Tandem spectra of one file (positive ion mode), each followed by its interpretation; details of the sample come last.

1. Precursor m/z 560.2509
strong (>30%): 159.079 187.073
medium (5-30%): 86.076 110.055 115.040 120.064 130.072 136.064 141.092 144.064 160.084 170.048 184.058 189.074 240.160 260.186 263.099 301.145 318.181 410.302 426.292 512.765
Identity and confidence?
Formula: undetermined. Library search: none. Retention time: 277 s.

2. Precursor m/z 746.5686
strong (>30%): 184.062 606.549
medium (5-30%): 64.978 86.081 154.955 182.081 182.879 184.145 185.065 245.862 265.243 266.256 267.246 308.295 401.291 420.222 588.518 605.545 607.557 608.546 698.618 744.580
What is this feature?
Best ion formula, uncertain: C41H81NO8P+. Retention time: 518 s.

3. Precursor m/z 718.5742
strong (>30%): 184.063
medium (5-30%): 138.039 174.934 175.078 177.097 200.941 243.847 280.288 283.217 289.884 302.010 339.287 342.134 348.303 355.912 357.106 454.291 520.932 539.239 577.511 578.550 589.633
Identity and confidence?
Best ion formula, uncertain: C40H81NO7P+. This scan alone may not settle the call. Much of the strong signal is not assigned to this ion. Retention time: 571 s.

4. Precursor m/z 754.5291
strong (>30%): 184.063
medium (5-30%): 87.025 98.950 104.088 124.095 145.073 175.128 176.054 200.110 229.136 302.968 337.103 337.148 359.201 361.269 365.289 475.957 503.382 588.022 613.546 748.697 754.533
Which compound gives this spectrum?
Formula: undetermined. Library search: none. Retention time: 606 s.

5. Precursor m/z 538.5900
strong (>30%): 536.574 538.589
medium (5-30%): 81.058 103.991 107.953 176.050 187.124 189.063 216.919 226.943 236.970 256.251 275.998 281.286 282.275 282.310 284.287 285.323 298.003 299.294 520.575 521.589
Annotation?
Best ion formula, uncertain: C36H76NO+. Retention time: 713 s.

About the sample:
Organism: Homo sapiens
Mass spectrometer: maXis
Preparation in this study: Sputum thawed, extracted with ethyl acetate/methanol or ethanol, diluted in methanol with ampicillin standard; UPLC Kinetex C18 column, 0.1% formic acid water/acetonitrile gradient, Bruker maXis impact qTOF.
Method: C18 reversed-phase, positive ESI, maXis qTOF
Material: sputum
Dataset: Cross Sectional CF Sputum Samples
MassIVE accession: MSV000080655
